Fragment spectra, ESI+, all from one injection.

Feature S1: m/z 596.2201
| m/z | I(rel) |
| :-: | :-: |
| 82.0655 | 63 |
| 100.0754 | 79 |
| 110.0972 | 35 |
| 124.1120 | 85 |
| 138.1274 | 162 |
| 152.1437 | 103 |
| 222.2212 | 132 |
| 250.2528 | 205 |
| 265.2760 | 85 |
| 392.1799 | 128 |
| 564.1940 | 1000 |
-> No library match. Candidate ion formulas, none certain: C28H35N3NaO10+ 0.15. Neutral losses: CH4O to 564.1940. Low-mass fragments fit 138.1274 C9H16N+, 124.1120 C8H14N+, 100.0754 C5H10NO+. Retention time: 13.5 min.

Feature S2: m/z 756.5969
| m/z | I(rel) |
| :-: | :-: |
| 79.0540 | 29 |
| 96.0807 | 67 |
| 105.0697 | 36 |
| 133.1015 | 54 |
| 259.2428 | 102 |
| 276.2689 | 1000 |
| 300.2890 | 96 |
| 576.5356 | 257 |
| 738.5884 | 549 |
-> Composition C43H82NO9+; not identified further. Retention time: 20.9 min.

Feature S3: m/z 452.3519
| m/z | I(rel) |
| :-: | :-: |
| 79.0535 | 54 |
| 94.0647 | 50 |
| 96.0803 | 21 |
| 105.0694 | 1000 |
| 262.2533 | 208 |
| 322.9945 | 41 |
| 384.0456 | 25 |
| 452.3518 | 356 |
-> Ion formula probably C30H46NO2+. Another ion of the same compound would help confirm this. Confidence 0.54. Retention time: 16.7 min.
Annotated peaks: 79.0535 = C6H7+; 94.0647 = C6H8N+; 105.0694 = C8H9+; 452.3518 = precursor

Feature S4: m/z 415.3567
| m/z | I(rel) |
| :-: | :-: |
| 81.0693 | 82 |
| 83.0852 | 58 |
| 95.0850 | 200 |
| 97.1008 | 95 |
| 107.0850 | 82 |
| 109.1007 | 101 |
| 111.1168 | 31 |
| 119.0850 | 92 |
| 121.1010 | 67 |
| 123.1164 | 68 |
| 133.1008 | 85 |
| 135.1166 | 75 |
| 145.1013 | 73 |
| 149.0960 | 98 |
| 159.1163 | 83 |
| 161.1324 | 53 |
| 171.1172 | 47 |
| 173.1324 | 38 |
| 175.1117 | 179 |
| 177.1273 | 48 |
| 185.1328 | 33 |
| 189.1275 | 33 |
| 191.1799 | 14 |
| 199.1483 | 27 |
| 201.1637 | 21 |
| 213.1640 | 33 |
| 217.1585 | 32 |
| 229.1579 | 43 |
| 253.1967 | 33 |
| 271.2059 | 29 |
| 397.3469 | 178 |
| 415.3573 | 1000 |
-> Ion C28H47O2+, likely [M+H]+ of C28H46O2; structure open. Likely class: Steroids and steroid derivatives. Confidence 0.80. Retention time: 18.5 min.
Annotated peaks: 81.0693 = C6H9+; 83.0852 = C6H11+; 95.0850 = C7H11+; 97.1008 = C7H13+; 107.0850 = C8H11+; 109.1007 = C8H13+; 111.1168 = C8H15+; 119.0850 = C9H11+; 121.1010 = C9H13+; 123.1164 = C9H15+; 133.1008 = C10H13+; 135.1166 = C10H15+; 145.1013 = C11H13+; 149.0960 = C10H13O+; 159.1163 = C12H15+; 161.1324 = C12H17+; 171.1172 = C13H15+; 173.1324 = C13H17+; 175.1117 = C12H15O+; 177.1273 = C12H17O+; 185.1328 = C14H17+; 189.1275 = C13H17O+; 199.1483 = C15H19+; 201.1637 = C15H21+; 213.1640 = C16H21+; 217.1585 = C15H21O+; 229.1579 = C16H21O+; 415.3573 = precursor
Ranked candidates for C28H46O2 [M+H]+: 7-Ketocampesterol, CC(C)C(C)CCC(C)C1CCC2C3C(=O)C=C4CC(O)CCC4(C)C3CCC12C, p=12%; CC(C)C(C)CCC(C)C1CCC2C3C(C=O)=C4CC(O)CCC4(C)C3CCC12C, p=10%; 5a-Campestan-3,6-dion, CC(C)C(C)CCC(C)C1CCC2C3CC(=O)C4CC(=O)CCC4(C)C3CCC12C, p=4%; CCC(CCCC1CCC2C3C(=O)C=C4CC(O)CCC4(C)C3CCC12C)C(C)C, p=4%; CC(CCCC(C)(C)C)C1CCC2C3C(=O)C=C4CC(O)CCC4(C)C3CCC12C, p=3%; not listed, p=67%

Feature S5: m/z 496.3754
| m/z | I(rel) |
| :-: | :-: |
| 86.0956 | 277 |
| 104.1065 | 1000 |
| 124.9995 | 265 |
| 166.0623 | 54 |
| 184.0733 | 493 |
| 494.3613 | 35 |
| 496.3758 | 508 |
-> Likely the lipid LPC O-17:0 (C25H54NO6P, [M+H]+). Confidence 0.80. Retention time: 13.6 min.
Annotated peaks: 86.0956 = C5H12N+; 104.1065 = C5H14NO+; 124.9995 = C2H6O4P+; 166.0623 = C5H13NO3P+; 184.0733 = C5H15NO4P+; 496.3758 = precursor

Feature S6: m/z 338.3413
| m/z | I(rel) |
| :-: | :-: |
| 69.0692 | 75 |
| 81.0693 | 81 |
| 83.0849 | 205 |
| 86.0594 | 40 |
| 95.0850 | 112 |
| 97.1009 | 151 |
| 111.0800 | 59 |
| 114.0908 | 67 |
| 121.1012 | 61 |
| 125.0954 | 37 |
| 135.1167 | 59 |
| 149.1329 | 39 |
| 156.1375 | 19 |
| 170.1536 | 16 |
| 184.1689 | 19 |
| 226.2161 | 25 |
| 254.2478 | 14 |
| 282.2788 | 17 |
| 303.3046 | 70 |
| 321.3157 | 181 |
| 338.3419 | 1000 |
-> A weak lead: FA 22:1 amide, C22H43NO, [M+H]+. Confidence 0.55. Retention time: 21.3 min.
Annotated peaks: 69.0692 = C5H9+; 81.0693 = C6H9+; 83.0849 = C6H11+; 86.0594 = C4H8NO+; 95.0850 = C7H11+; 97.1009 = C7H13+; 111.0800 = C7H11O+; 114.0908 = C6H12NO+; 121.1012 = C9H13+; 125.0954 = C8H13O+; 135.1167 = C10H15+; 149.1329 = C11H17+; 156.1375 = C9H18NO+; 170.1536 = C10H20NO+; 184.1689 = C11H22NO+; 226.2161 = C14H28NO+; 254.2478 = C16H32NO+; 282.2788 = C18H36NO+; 303.3046 = C22H39+; 338.3419 = precursor

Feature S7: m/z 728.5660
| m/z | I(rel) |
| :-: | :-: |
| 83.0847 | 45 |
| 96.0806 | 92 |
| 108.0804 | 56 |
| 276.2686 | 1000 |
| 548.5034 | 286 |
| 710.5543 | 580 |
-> Ion C41H78NO9+, likely [M+H]+ of C41H77NO9; structure open. Likely class: Sphingolipids. Confidence 0.92. Retention time: 19.7 min.
Annotated peaks: 83.0847 = C6H11+; 96.0806 = C6H10N+; 108.0804 = C7H10N+; 276.2686 = C19H34N+; 548.5034 = C35H66NO3+; 710.5543 = C41H76NO8+

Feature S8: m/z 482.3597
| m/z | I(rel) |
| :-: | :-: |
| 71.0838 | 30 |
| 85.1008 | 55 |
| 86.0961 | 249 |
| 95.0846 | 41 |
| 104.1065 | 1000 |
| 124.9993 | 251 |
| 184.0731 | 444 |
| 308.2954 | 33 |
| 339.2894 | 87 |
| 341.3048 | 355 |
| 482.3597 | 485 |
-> A weak lead: LPC O-16:0, C24H52NO6P, [M+H]+. Confidence 0.60. Retention time: 13.7 min.
Annotated peaks: 85.1008 = C6H13+; 86.0961 = C5H12N+; 95.0846 = C7H11+; 104.1065 = C5H14NO+; 124.9993 = C2H6O4P+; 184.0731 = C5H15NO4P+; 341.3048 = C21H41O3+; 482.3597 = precursor

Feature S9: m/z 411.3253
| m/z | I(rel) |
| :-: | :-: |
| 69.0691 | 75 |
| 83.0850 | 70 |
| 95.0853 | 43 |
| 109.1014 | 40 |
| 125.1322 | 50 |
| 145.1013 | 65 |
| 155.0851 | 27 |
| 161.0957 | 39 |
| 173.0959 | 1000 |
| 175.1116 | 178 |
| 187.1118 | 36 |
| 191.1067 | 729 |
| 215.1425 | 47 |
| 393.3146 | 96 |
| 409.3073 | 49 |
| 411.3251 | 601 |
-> Composition C28H43O2+; not identified further. Confidence 1.00. Retention time: 16.9 min.
Annotated peaks: 69.0691 = C5H9+; 83.0850 = C6H11+; 95.0853 = C7H11+; 125.1322 = C9H17+; 145.1013 = C11H13+; 173.0959 = C12H13O+; 175.1116 = C12H15O+; 191.1067 = C12H15O2+; 215.1425 = C15H19O+; 393.3146 = C28H41O+; 411.3251 = precursor
Ranked candidates: Ergosterol peroxide, CC(C)C(C)C=CC(C)C1CCC2C1(C)CCC1C23C=CC2(CC(O)CCC12C)OO3 as [M+H-H2O]+, p=26%; C=C(CCC(C)C1CCC2C3=C(CCC21C)C1(C)CCC(O)CC1=CC3=O)C(C)C as [M+H]+ (in silico), p=12%; not listed, p=62%

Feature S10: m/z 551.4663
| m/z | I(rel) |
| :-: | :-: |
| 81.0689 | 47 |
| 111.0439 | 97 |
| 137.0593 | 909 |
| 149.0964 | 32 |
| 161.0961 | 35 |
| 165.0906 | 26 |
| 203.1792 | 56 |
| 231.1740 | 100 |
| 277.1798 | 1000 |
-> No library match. No formula scored well. Low-mass fragments fit 137.0593 C8H9O2+, 111.0439 C6H7O2+. Retention time: 22.5 min.

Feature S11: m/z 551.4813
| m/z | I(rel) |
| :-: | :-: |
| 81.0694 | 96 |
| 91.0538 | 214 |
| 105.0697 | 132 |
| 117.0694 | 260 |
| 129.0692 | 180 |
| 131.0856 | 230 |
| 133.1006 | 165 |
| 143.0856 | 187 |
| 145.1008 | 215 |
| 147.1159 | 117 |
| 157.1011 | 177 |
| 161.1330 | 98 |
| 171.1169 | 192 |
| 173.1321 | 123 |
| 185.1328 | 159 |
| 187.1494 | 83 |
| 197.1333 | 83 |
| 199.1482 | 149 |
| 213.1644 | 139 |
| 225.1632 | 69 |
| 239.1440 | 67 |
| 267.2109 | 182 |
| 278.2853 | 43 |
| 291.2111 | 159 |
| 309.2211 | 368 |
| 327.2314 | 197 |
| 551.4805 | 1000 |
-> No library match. No formula scored well. Low-mass fragments fit 173.1321 C13H17+, 157.1011 C12H13+, 147.1159 C11H15+, 145.1008 C11H13+, 133.1006 C10H13+, 129.0692 C10H9+, 117.0694 C9H9+, 105.0697 C8H9+, 91.0538 C7H7+, 81.0694 C6H9+. Retention time: 23.2 min.

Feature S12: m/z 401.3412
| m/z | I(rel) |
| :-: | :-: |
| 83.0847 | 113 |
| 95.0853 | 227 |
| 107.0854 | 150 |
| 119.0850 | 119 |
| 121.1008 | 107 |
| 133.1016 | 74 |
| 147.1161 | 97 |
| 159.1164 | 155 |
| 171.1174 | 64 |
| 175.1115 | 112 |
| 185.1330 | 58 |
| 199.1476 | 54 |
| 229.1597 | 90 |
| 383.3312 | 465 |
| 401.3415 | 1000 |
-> Ion C27H45O2+, likely [M+H]+ of C27H44O2; structure open. Likely class: Steroids and steroid derivatives. Confidence 0.88. Retention time: 18.8 min.
Annotated peaks: 83.0847 = C6H11+; 95.0853 = C7H11+; 107.0854 = C8H11+; 119.0850 = C9H11+; 121.1008 = C9H13+; 133.1016 = C10H13+; 147.1161 = C11H15+; 159.1164 = C12H15+; 175.1115 = C12H15O+; 199.1476 = C15H19+; 401.3415 = precursor
Ranked candidates for C27H44O2 [M+H]+: 7-Oxocholesterol, CC(C)CCCC(C)C1CCC2C3C(=O)C=C4CC(O)CCC4(C)C3CCC12C, p=30%; CC(C)CCCC(C)C1CCC2C3=C(C(=O)CC21C)C1(C)CCC(O)CC1CC3, p=11%; 5alpha-Cholestane-3,6-dione, CC(C)CCCC(C)C1CCC2C3CC(=O)C4CC(=O)CCC4(C)C3CCC12C, p=8%; Colestolone, CC(C)CCCC(C)C1CC(=O)C2=C3CCC4CC(O)CCC4(C)C3CCC21C, p=7%; 25-Hydroxytachysterol 3, CC1=C(C=CC2=CCCC3(C)C2CCC3C(C)CCCC(C)(C)O)CC(O)CC1, p=5%; not listed, p=39%

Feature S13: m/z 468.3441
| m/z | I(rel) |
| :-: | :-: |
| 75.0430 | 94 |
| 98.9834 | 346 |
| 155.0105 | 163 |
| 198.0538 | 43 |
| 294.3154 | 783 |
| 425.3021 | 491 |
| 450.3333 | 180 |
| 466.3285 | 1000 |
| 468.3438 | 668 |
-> Composition C23H51NO6P+; not identified further. Likely class: Glycerophospholipids. Confidence 1.00. Retention time: 14.3 min.
Annotated peaks: 75.0430 = C3H7O2+; 98.9834 = H4O4P+; 155.0105 = C3H8O5P+; 294.3154 = C20H40N+; 425.3021 = C21H46O6P+; 450.3333 = C23H49NO5P+; 468.3438 = precursor

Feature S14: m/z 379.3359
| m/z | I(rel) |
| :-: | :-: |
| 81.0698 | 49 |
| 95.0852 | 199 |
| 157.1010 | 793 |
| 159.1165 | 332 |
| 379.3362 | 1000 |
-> Ion formula probably C28H43+. Confidence 0.77. Retention time: 15.7 min.
Annotated peaks: 81.0698 = C6H9+; 95.0852 = C7H11+; 157.1010 = C12H13+; 159.1165 = C12H15+; 379.3362 = precursor
Ranked candidates: Cc1c2c(cc3c1CCC1(C)C3CCC1C(C)CCC(C)C(C)C)CC(O)CC2 as [M+H-H2O]+, p=7%; Cc1c2c(cc3c1CCC1(C)C3CCC1C(C)CCC(C)C(C)C)CCC=C2 as [M+H]+, p=6%; not listed, p=87%

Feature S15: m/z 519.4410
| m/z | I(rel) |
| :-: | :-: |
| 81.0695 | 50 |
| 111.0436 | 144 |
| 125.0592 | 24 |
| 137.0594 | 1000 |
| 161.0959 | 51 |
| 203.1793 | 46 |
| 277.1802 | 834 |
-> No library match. No formula scored well. Low-mass fragments fit 137.0594 C8H9O2+, 111.0436 C6H7O2+, 81.0695 C6H9+. Retention time: 22.6 min.

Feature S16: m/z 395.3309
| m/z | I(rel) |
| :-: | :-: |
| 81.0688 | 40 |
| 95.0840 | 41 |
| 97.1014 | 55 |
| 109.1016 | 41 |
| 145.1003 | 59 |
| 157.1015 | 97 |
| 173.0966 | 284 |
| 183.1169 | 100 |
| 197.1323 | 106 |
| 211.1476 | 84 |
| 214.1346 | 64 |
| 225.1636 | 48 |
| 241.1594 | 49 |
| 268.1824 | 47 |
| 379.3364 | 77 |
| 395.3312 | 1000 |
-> Ion C28H43O+, likely [M+H]+ of C28H42O; structure open. Likely class: Steroids and steroid derivatives. Confidence 0.75. Retention time: 18.4 min.
Annotated peaks: 81.0688 = C6H9+; 97.1014 = C7H13+; 109.1016 = C8H13+; 145.1003 = C11H13+; 157.1015 = C12H13+; 183.1169 = C14H15+; 197.1323 = C15H17+; 211.1476 = C16H19+; 214.1346 = C15H18O+•; 225.1636 = C17H21+; 395.3312 = precursor
Ranked candidates for C28H42O [M+H]+: CC(C)C(C)CCC(C)C1CCC2=C3C=CC4=CC(=O)CCC4(C)C3CCC21C, p=14%; Cc1c2c(cc3c1CCC1(C)C3CCC1C(C)CCC(C)C(C)C)CCC(=O)C2, p=14%; Cc1c2c(cc3c1CCC1(C)C3C(=O)CC1C(C)CCC(C)C(C)C)CCCC2, p=3%; not listed, p=69%

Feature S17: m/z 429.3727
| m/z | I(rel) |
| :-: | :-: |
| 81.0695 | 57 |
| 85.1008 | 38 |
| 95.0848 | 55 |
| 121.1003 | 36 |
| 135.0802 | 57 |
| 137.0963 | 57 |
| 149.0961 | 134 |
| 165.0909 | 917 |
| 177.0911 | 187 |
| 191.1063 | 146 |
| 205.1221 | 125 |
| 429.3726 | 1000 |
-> Composition C29H49O2+; not identified further. This scan alone may not settle the call. Confidence 0.96. Retention time: 20.5 min.
Annotated peaks: 81.0695 = C6H9+; 85.1008 = C6H13+; 95.0848 = C7H11+; 135.0802 = C9H11O+; 137.0963 = C9H13O+; 149.0961 = C10H13O+; 165.0909 = C10H13O2+; 177.0911 = C11H13O2+; 191.1063 = C12H15O2+; 205.1221 = C13H17O2+; 429.3726 = precursor
Ranked candidates for C29H48O2 [M+H]+: Cc1c(C)c2c(c(C)c1O)CCC(C)(C=CCC(C)CCCC(C)CCCC(C)C)O2, p=23%; not listed, p=77%

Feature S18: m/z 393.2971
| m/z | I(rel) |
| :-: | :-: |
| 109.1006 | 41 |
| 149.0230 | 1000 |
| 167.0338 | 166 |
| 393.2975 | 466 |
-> Ion formula probably C22H42NaO4+. Retention time: 18.8 min.

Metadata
Species: Montastraea cavernosa
Mass spectrometer: impact II
Preparation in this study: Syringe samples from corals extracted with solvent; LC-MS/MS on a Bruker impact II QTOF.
Treatment: control paste
Material: coral syringe sample
Study: Broward County SCTLD Diseased, Recovered, Healthy Corals, Cultured Symbiodiniaceae
Tags: Stony Coral Tissue Loss Disease, Montastraea cavernosa, Cultured Symbiodiniaceae, Field Corals, Corals, Broward County
